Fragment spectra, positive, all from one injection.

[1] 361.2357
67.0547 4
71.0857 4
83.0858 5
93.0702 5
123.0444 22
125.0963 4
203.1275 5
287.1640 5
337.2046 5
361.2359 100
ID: Low-mass fragments fit 125.0963 C8H13O+, 123.0444 C7H7O2+, 93.0702 C7H9+, 83.0858 C6H11+, 71.0857 C5H11+, 67.0547 C5H7+. No formula scored well. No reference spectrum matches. RT = 6.7 min

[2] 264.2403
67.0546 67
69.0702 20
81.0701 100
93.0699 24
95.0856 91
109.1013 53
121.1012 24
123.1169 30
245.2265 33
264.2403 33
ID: Composition C18H31O+; not identified further. Class: Fatty Acyls. The selected precursor is its M+1 isotope peak. RT = 7.3 min

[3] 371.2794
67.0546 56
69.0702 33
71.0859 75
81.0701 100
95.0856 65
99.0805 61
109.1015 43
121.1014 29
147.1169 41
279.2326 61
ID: C21H39O5+; most likely C21H38O5 as [M+H]+. No structure assigned. RT = 6.3 min.
Annotated peaks: 67.0546 = C5H7+; 69.0702 = C5H9+; 71.0859 = C5H11+; 81.0701 = C6H9+; 95.0856 = C7H11+; 99.0805 = C6H11O+; 109.1015 = C8H13+; 121.1014 = C9H13+; 147.1169 = C11H15+; 279.2326 = C18H31O2+ (loss of C3H8O3)

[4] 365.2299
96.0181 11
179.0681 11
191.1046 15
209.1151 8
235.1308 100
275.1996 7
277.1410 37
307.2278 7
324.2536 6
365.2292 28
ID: A weak lead: FA 18:2;O3 methyl ester, C19H34O5, [M+Na]+. RT = 6.8 min.
Annotated peaks: 179.0681 = C8H12NaO3+; 191.1046 = C10H16NaO2+; 209.1151 = C10H18NaO3+; 235.1308 = C12H20NaO3+; 275.1996 = C16H28NaO2+ (loss of C3H6O3); 277.1410 = C14H22NaO4+ (loss of C5H12O); 307.2278 = C19H31O3+ (loss of H3NaO2); 365.2292 = precursor

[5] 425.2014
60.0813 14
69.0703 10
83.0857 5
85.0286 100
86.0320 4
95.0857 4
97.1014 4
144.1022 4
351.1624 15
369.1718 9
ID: Tentative composition C18H33O11+. RT = 6.3 min.
Annotated peaks: 69.0703 = C5H9+; 83.0857 = C6H11+; 85.0286 = C4H5O2+; 95.0857 = C7H11+

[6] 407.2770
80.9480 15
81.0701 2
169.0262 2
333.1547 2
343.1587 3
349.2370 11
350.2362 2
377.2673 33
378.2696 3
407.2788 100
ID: Tentative composition C22H40NaO5+. Another ion of the same compound would help confirm this. RT = 6.6 min.
Annotated peaks: 81.0701 = C6H9+; 377.2673 = C21H38NaO4+ (loss of CH2O); 407.2788 = precursor

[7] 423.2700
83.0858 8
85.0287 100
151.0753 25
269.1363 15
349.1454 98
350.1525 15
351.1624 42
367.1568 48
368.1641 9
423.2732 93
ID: Low-mass fragments fit 85.0287 C4H5O2+, 83.0858 C6H11+. No formula scored well. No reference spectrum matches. RT = 6.3 min

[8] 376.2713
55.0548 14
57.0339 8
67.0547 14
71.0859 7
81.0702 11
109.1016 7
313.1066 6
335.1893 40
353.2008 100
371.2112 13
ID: Low-mass fragments fit 109.1016 C8H13+, 81.0702 C6H9+, 71.0859 C5H11+, 67.0547 C5H7+, 57.0339 C3H5O+, 55.0548 C4H7+. No formula scored well. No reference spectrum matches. RT = 6.8 min

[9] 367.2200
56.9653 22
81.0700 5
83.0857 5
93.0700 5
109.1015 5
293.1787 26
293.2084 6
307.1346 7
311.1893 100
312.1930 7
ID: Low-mass fragments fit 109.1015 C8H13+, 93.0700 C7H9+, 83.0857 C6H11+. No formula scored well. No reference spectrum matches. RT = 7.2 min

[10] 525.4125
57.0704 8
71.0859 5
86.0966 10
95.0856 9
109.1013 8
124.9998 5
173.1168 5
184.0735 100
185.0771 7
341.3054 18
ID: Low-mass fragments fit 109.1013 C8H13+, 95.0856 C7H11+, 86.0966 C5H12N+, 71.0859 C5H11+, 57.0704 C4H9+. No formula scored well. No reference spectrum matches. RT = 6.7 min

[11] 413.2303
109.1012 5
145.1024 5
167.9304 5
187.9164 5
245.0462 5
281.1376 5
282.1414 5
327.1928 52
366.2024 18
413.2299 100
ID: Tentative composition C23H34NaO5+. RT = 6.5 min.
Annotated peaks: 109.1012 = C8H13+; 327.1928 = C19H28NaO3+ (loss of C4H6O2); 413.2299 = precursor

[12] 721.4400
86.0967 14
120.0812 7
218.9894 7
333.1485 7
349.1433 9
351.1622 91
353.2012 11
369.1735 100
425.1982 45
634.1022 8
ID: Low-mass fragments fit 120.0812 C8H10N+, 86.0967 C5H12N+. No formula scored well. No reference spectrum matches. RT = 6.4 min

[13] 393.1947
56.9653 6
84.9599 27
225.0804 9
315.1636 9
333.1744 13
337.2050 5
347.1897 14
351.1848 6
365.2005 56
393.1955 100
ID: Losses from the precursor: CO to 365.2005, C2H2O to 351.1848, CH2O2 to 347.1897, C2H4O2 to 333.1744. No formula scored well. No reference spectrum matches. RT = 7.5 min

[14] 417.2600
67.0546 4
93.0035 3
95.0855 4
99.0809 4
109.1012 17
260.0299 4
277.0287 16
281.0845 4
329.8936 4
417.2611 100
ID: Low-mass fragments fit 109.1012 C8H13+, 99.0809 C6H11O+, 95.0855 C7H11+, 67.0546 C5H7+. No formula scored well. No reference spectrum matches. RT = 6.6 min

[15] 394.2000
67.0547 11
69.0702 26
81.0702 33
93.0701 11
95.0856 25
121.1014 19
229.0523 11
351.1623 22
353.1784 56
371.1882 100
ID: Low-mass fragments fit 121.1014 C9H13+, 95.0856 C7H11+, 93.0701 C7H9+, 81.0702 C6H9+, 69.0702 C5H9+, 67.0547 C5H7+. No formula scored well. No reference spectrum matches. RT = 7.2 min

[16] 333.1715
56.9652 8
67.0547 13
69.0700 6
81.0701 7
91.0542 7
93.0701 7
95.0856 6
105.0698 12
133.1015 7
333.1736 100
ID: Low-mass fragments fit 133.1015 C10H13+, 105.0698 C8H9+, 95.0856 C7H11+, 93.0701 C7H9+, 91.0542 C7H7+, 81.0701 C6H9+, 69.0700 C5H9+, 67.0547 C5H7+. Possible markers: 91.0542 (benzyl or tropylium). No formula scored well. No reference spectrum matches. RT = 6.6 min

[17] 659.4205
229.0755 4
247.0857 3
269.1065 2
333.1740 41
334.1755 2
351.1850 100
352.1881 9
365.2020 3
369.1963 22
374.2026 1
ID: Tentative formulas, best first: C36H59N4O5S+ (score 0.12, explains 95%). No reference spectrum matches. RT = 6.5 min

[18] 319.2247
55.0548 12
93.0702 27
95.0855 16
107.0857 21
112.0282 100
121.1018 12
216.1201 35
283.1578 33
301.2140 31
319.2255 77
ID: Tentative composition C18H32NaO3+. This scan alone may not settle the call. RT = 6.4 min.
Annotated peaks: 55.0548 = C4H7+; 93.0702 = C7H9+; 95.0855 = C7H11+; 107.0857 = C8H11+; 121.1018 = C9H13+; 301.2140 = C18H30NaO2+ (loss of H2O); 319.2255 = precursor

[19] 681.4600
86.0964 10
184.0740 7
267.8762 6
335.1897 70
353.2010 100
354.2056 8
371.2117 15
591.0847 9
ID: Low-mass fragments fit 86.0964 C5H12N+. Tentative formulas, best first: C37H66N2O7P+ (score 0.22, explains 85%). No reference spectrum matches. RT = 6.4 min

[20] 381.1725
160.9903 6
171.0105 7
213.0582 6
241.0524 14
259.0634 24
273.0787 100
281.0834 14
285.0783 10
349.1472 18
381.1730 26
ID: Losses from the precursor: CH4O to 349.1472. Tentative formulas, best first: C23H26ClN2O+ (score 0.47, explains 77%). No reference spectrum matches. RT = 6.5 min

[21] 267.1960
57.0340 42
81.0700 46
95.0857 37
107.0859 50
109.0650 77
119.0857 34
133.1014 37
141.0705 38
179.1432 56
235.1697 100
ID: A weak lead: FA 15:3;O methyl ester, C16H26O3, [M+H]+. RT = 6.4 min.
Annotated peaks: 57.0340 = C3H5O+; 81.0700 = C6H9+; 95.0857 = C7H11+; 107.0859 = C8H11+; 109.0650 = C7H9O+; 119.0857 = C9H11+; 133.1014 = C10H13+; 141.0705 = C11H9+; 179.1432 = C12H19O+ (loss of C4H8O2); 235.1697 = C15H23O2+ (loss of CH4O)

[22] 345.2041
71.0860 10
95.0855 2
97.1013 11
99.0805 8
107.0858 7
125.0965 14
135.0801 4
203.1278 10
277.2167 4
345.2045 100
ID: Tentative composition C19H30NaO4+. Another ion of the same compound would help confirm this. RT = 6.5 min.
Annotated peaks: 71.0860 = C5H11+; 95.0855 = C7H11+; 97.1013 = C7H13+; 99.0805 = C6H11O+; 107.0858 = C8H11+; 125.0965 = C8H13O+; 135.0801 = C9H11O+; 203.1278 = C10H19O4+; 277.2167 = C18H29O2+ (loss of CHNaO2); 345.2045 = precursor

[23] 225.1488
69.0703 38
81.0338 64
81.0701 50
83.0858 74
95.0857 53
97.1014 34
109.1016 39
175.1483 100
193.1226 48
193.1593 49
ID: C13H21O3+; most likely C13H20O3 as [M+H]+. No structure assigned. Class: Fatty Acyls. RT = 6.6 min.
Possible structures for C13H20O3 [M+H]+ (probability): 36% methyl 8-(furan-2-yl)octanoate, COC(=O)CCCCCCCc1ccco1; 3% Methyl jasmonate, CCC=CCC1C(=O)CCC1CC(=O)OC; 61% other
Annotated peaks: 69.0703 = C5H9+; 81.0338 = C5H5O+; 81.0701 = C6H9+; 83.0858 = C6H11+; 95.0857 = C7H11+; 97.1014 = C7H13+; 109.1016 = C8H13+; 193.1226 = C12H17O2+ (loss of CH4O)

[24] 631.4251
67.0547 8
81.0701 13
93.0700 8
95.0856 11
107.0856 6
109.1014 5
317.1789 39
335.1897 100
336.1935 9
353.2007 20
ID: Low-mass fragments fit 109.1014 C8H13+, 107.0856 C8H11+, 95.0856 C7H11+, 93.0700 C7H9+, 81.0701 C6H9+, 67.0547 C5H7+. Tentative formulas, best first: C34H65O6P2+ (score 0.41, explains 100%). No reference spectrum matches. RT = 6.3 min

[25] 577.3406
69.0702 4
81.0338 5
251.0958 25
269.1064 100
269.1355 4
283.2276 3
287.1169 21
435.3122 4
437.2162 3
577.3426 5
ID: Low-mass fragments fit 81.0338 C5H5O+. Tentative formulas, best first: C29H53O9S+ (score 0.32, explains 70%). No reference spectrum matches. RT = 6.5 min

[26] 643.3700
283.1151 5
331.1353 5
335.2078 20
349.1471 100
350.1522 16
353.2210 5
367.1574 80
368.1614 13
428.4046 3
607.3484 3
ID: Tentative composition C30H57N2NaO9P+. Another ion of the same compound would help confirm this. RT = 6.6 min.
Annotated peaks: 283.1151 = C12H20NaO6+

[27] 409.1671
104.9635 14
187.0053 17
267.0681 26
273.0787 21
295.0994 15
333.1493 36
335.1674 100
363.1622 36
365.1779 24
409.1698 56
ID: Losses from the precursor: CO2 to 365.1779, CH2O2 to 363.1622, C2H2O3 to 335.1674. No formula scored well. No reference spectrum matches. RT = 7.5 min

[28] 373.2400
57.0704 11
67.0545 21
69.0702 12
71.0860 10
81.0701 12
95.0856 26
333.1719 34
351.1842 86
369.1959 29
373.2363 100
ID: Low-mass fragments fit 95.0856 C7H11+, 81.0701 C6H9+, 71.0860 C5H11+, 69.0702 C5H9+, 67.0545 C5H7+, 57.0704 C4H9+. No formula scored well. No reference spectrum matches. RT = 6.7 min

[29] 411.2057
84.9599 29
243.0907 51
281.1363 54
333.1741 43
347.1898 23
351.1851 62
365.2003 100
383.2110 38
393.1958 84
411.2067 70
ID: Losses from the precursor: H2O to 393.1958, CO to 383.2110, CH2O2 to 365.2003, C2H4O2 to 351.1851. Tentative formulas, best first: C19H31N4O4S+ (score 0.49, explains 89%). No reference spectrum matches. RT = 6.5 min

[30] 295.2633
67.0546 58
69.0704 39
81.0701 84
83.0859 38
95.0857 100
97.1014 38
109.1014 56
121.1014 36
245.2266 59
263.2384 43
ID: A weak lead: FA 18:1;O methyl ester, C19H36O3, [M+H-H2O]+. RT = 7.5 min.
Annotated peaks: 67.0546 = C5H7+; 69.0704 = C5H9+; 81.0701 = C6H9+; 83.0859 = C6H11+; 95.0857 = C7H11+; 97.1014 = C7H13+; 109.1014 = C8H13+; 121.1014 = C9H13+; 245.2266 = C18H29+ (loss of CH6O2)

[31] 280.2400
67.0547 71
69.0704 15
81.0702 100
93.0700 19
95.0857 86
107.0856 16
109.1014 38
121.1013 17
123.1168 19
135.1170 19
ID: Tentative composition C16H35KN+. Another ion of the same compound would help confirm this. RT = 6.5 min

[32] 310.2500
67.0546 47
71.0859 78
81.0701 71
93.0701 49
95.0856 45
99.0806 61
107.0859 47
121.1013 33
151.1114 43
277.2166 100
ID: Low-mass fragments fit 121.1013 C9H13+, 107.0859 C8H11+, 99.0806 C6H11O+, 95.0856 C7H11+, 93.0701 C7H9+, 81.0701 C6H9+, 71.0859 C5H11+, 67.0546 C5H7+. No formula scored well. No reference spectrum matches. RT = 6.8 min

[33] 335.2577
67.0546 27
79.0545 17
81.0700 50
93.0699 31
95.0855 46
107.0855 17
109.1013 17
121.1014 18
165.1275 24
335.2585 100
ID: A weak lead: MG 18:3, C21H36O4, [M+H-H2O]+. RT = 6.7 min.
Annotated peaks: 67.0546 = C5H7+; 79.0545 = C6H7+; 81.0700 = C6H9+; 93.0699 = C7H9+; 95.0855 = C7H11+; 107.0855 = C8H11+; 109.1013 = C8H13+; 121.1014 = C9H13+; 165.1275 = C11H17O+; 335.2585 = precursor

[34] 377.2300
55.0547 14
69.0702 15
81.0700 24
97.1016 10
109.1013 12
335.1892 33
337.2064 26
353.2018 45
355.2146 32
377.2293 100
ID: Tentative composition C20H34NaO5+. Another ion of the same compound would help confirm this. RT = 6.7 min

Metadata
Organism or sample type: Mus musculus
Acquired on: Q Exactive
Method: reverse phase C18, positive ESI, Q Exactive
Material: ileum
Extract: methanol-water (1:1)
Data set: ABX 3D Mouse Plates 1-16
MassIVE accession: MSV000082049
